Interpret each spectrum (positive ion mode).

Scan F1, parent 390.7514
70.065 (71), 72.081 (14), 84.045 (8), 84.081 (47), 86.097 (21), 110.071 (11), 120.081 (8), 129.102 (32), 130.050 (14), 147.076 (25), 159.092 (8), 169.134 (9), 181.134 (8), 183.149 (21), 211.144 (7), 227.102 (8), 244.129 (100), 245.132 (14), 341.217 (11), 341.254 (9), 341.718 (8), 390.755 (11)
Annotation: Small ions: 159.092 C10H11N2+, 147.076 C5H11N2O3+, 130.050 C5H8NO3+, 110.071 C5H8N3+, 86.097 C5H12N+, 84.081 C5H10N+, 84.045 C4H6NO+, 72.081 C4H10N+, 70.065 C4H8N+. Often a marker: 86.097 (leucine or isoleucine immonium), 84.081 (lysine or pipecolate immonium), 70.065 (proline immonium); isomers are possible. No confident formula. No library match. RT 200 s.

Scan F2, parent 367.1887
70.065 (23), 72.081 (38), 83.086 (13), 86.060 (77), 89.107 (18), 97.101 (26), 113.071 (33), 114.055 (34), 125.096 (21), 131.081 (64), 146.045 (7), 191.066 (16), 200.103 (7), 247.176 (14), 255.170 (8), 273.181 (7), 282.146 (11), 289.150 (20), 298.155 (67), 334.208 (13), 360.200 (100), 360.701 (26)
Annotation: Small ions: 131.081 C5H11N2O2+, 114.055 C5H8NO2+, 113.071 C5H9N2O+, 97.101 C7H13+, 89.107 C4H13N2+, 86.060 C4H8NO+, 83.086 C6H11+, 72.081 C4H10N+, 70.065 C4H8N+. Often a marker: 70.065 (proline immonium); isomers are possible. No confident formula. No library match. RT 185 s.

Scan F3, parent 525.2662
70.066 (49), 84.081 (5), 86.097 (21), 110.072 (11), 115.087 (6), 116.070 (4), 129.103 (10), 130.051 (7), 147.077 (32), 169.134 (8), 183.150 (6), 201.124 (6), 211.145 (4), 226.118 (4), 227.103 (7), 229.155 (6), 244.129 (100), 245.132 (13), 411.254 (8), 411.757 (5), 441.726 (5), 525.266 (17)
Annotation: C23H37N6O8+; most likely C23H36N6O8 as [M+H]+. No structure assigned. Class: Polypeptides. Estimated probability 0.90. RT 204 s.
Possible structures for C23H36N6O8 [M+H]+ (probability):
  CC(C)CC(NC(=O)CNC(=O)C1CCC(=O)N1)C(=O)N1CCCC1C(=O)NC(CCC(N)=O)C(=O)O (in silico), p=0.09
  CCC(C)C(NC(=O)CNC(=O)C1CCC(=O)N1)C(=O)N1CCCC1C(=O)NC(CCC(N)=O)C(=O)O (in silico), p=0.04
  other, p=0.87
Assigned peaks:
  70.066: C4H8N+
  84.081: C5H10N+
  86.097: C5H12N+
  110.072: C5H8N3+
  115.087: C5H11N2O+
  129.103: C6H13N2O+
  130.051: C5H8NO3+
  147.077: C5H11N2O3+
  169.134: C9H17N2O+
  201.124: C9H17N2O3+
  227.103: C10H15N2O4+
  229.155: C11H21N2O3+
  244.129: C10H18N3O4+
  411.254: C22H31N6O2+
  525.266: C23H37N6O8+ precursor

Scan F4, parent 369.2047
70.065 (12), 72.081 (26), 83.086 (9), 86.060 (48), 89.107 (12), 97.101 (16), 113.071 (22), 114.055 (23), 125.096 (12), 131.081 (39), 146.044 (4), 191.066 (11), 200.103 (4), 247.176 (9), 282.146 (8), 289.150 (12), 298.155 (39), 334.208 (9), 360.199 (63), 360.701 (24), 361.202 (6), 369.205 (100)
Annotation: Small ions: 131.081 C5H11N2O2+, 114.055 C5H8NO2+, 113.071 C5H9N2O+, 97.101 C7H13+, 89.107 C4H13N2+, 86.060 C4H8NO+, 83.086 C6H11+, 72.081 C4H10N+, 70.065 C4H8N+. Often a marker: 70.065 (proline immonium); isomers are possible. No confident formula. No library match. RT 183 s.

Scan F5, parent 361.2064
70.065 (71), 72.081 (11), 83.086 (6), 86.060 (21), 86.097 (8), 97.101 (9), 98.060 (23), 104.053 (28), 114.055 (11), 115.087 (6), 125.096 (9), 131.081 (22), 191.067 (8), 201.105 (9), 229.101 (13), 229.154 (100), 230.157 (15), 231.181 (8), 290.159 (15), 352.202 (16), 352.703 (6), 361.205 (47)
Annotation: Best ion formula, uncertain: C15H29N4O6+. The call may need more than this one scan. Estimated probability 0.58. RT 184 s.
Assigned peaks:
  70.065: C4H8N+
  72.081: C4H10N+
  83.086: C6H11+
  86.060: C4H8NO+
  86.097: C5H12N+
  97.101: C7H13+
  98.060: C5H8NO+
  114.055: C5H8NO2+
  115.087: C5H11N2O+
  125.096: C8H13O+
  131.081: C5H11N2O2+
  191.067: C6H11N2O5+
  229.154: C11H21N2O3+
  231.181: C10H23N4O2+
  361.205: C15H29N4O6+ precursor

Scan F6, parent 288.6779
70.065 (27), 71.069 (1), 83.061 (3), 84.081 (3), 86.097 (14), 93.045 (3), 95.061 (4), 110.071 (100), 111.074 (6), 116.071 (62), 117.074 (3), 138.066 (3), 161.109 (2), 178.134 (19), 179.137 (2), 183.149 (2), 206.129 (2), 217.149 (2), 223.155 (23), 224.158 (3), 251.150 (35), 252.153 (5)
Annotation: Small ions: 86.097 C5H12N+, 70.065 C4H8N+. Often a marker: 70.065 (proline immonium); isomers are possible. No confident formula. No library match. RT 204 s.

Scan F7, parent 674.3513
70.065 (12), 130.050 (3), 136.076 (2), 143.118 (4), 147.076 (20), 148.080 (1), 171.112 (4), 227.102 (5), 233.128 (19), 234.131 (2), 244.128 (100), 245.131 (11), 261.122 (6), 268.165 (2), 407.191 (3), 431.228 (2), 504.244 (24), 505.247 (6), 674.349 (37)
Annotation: Tentatively CC(N)C(=O)NC(C(=O)N1CCCC1C(=O)NC(Cc1ccc(O)cc1)C(=O)N1CCCC1C(=O)NC(CCC(N)=O)C(=O)O)C(C)C or a related isomer (C32H47N7O9, [M+H]+). Estimated probability 0.51. RT 182 s.
Possible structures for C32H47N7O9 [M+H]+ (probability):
  CC(N)C(=O)NC(C(=O)N1CCCC1C(=O)NC(Cc1ccc(O)cc1)C(=O)N1CCCC1C(=O)NC(CCC(N)=O)C(=O)O)C(C)C, p=0.51
  other, p=0.49
Assigned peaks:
  70.065: C4H8N+
  143.118: C7H15N2O+
  147.076: C5H11N2O3+
  674.349: C32H48N7O9+ precursor

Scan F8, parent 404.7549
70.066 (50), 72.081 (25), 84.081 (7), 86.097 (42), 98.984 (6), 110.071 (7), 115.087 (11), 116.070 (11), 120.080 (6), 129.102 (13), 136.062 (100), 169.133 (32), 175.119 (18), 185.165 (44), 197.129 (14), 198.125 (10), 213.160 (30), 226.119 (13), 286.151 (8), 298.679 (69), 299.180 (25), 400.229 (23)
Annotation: Small ions: 116.070 C5H10NO2+, 115.087 C5H11N2O+, 110.071 C5H8N3+, 86.097 C5H12N+, 84.081 C5H10N+, 72.081 C4H10N+, 70.066 C4H8N+. Often a marker: 86.097 (leucine or isoleucine immonium), 70.066 (proline immonium); isomers are possible. No confident formula. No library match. RT 189 s.

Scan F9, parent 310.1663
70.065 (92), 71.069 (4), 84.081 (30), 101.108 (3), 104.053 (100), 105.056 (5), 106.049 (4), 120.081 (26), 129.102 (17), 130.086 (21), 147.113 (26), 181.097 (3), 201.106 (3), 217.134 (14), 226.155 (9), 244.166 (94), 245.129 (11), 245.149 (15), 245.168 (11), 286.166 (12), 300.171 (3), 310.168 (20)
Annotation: Ion formula C16H24NO5+; adduct and structure open. Possibly formed in the source. RT 190 s.

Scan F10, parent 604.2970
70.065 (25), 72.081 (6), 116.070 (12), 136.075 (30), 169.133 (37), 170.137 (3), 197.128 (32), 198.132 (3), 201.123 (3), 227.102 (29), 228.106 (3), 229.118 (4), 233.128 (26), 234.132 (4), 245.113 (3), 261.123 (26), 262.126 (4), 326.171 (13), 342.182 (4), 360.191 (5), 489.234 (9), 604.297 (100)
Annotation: [M+H]+ of C29H41N5O9; probably beta-casochemotide-1, CC(C)C(NC(=O)C1CCCN1C(=O)C(N)Cc1ccc(O)cc1)C(=O)NC(CCC(=O)O)C(=O)N1CCCC1C(=O)O or a near isomer. Class: Polypeptides. Estimated probability 0.75. RT 200 s.
Possible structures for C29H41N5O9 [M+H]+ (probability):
  beta-casochemotide-1, CC(C)C(NC(=O)C1CCCN1C(=O)C(N)Cc1ccc(O)cc1)C(=O)NC(CCC(=O)O)C(=O)N1CCCC1C(=O)O, p=0.75
  other, p=0.25
Assigned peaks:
  70.065: C4H8N+
  72.081: C4H10N+
  116.070: C5H10NO2+
  136.075: C8H10NO+
  169.133: C9H17N2O+
  197.128: C10H17N2O2+
  227.102: C10H15N2O4+
  229.118: C10H17N2O4+
  233.128: C13H17N2O2+
  245.113: C10H17N2O5+
  261.123: C14H17N2O3+
  326.171: C15H24N3O5+
  342.182: C19H24N3O3+
  360.191: C19H26N3O4+
  489.234: C24H33N4O7+
  604.297: C29H42N5O9+ precursor

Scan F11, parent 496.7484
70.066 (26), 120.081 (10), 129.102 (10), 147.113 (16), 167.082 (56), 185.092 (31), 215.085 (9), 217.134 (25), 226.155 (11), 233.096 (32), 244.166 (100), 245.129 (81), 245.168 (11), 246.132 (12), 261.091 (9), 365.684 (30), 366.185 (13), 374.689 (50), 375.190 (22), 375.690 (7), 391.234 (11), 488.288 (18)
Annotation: Small ions: 70.066 C4H8N+. Often a marker: 70.066 (proline immonium); isomers are possible. No confident formula. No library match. RT 207 s.

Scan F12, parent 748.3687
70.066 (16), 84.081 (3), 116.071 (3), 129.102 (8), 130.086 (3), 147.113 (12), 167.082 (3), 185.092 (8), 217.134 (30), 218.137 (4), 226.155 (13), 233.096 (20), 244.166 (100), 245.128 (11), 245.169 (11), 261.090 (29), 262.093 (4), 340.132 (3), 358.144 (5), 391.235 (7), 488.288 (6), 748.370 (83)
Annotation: [M+H]+ of C35H53N7O9S; probably CSCCC(NC(=O)C(N)CCC(=O)O)C(=O)N1CCCC1C(=O)NC(Cc1ccccc1)C(=O)N1CCCC1C(=O)NC(CCCCN)C(=O)O or a near isomer. Class: Polypeptides. Estimated probability 0.77. RT 208 s.
Possible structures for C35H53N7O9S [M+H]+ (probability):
  CSCCC(NC(=O)C(N)CCC(=O)O)C(=O)N1CCCC1C(=O)NC(Cc1ccccc1)C(=O)N1CCCC1C(=O)NC(CCCCN)C(=O)O, p=0.77
  other, p=0.23
Assigned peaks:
  70.066: C4H8N+
  129.102: C6H13N2O+
  147.113: C6H15N2O2+
  185.092: C8H13N2O3+
  217.134: C13H17N2O+
  226.155: C11H20N3O2+
  244.166: C11H22N3O3+
  245.128: C14H17N2O2+
  748.370: C35H54N7O9S+ precursor

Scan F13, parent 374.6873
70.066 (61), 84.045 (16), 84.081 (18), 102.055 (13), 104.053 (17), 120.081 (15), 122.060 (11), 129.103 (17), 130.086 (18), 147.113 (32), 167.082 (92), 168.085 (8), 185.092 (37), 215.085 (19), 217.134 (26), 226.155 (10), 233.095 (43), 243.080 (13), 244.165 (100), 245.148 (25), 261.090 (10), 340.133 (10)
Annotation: Small ions: 147.113 C6H15N2O2+, 102.055 C4H8NO2+, 84.081 C5H10N+, 84.045 C4H6NO+, 70.066 C4H8N+. Often a marker: 84.081 (lysine or pipecolate immonium), 84.045 (glutamate or glutamine fragment), 70.066 (proline immonium); isomers are possible. No confident formula. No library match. RT 206 s.

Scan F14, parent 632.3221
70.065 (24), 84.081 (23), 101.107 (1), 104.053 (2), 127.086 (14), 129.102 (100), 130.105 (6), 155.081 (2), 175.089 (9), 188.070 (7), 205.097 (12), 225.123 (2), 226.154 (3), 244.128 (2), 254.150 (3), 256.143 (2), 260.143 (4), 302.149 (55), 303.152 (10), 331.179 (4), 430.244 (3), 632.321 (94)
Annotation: [M+H]+ of C30H45N7O6S; probably CSCCC(NC(=O)C(C)N)C(=O)NC(CCCCN)C(=O)N1CCCC1C(=O)NC(Cc1c[nH]c2ccccc12)C(=O)O or a near isomer. Class: Polypeptides. Estimated probability 0.71. RT 196 s.
Possible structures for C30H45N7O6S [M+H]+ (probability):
  CSCCC(NC(=O)C(C)N)C(=O)NC(CCCCN)C(=O)N1CCCC1C(=O)NC(Cc1c[nH]c2ccccc12)C(=O)O, p=0.71
  other, p=0.29
Assigned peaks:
  70.065: C4H8N+
  84.081: C5H10N+
  127.086: C6H11N2O+
  129.102: C6H13N2O+
  175.089: C7H15N2OS+
  188.070: C11H10NO2+
  205.097: C11H13N2O2+
  632.321: C30H46N7O6S+ precursor

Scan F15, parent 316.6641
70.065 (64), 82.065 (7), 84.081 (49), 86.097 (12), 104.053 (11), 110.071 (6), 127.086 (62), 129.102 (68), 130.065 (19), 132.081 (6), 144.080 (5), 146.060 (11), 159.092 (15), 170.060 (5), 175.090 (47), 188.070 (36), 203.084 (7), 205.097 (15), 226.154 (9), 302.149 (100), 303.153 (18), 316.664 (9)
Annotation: Small ions: 110.071 C5H8N3+, 86.097 C5H12N+, 84.081 C5H10N+, 82.065 C5H8N+, 70.065 C4H8N+. Often a marker: 84.081 (lysine or pipecolate immonium), 70.065 (proline immonium); isomers are possible. No confident formula. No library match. RT 193 s.

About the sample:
Species: Burkholderia
Acquired on: impact
Time: 24 h
Medium: LB
Extract: solid-phase extraction
Project: Burkholderia trimethoprim LB
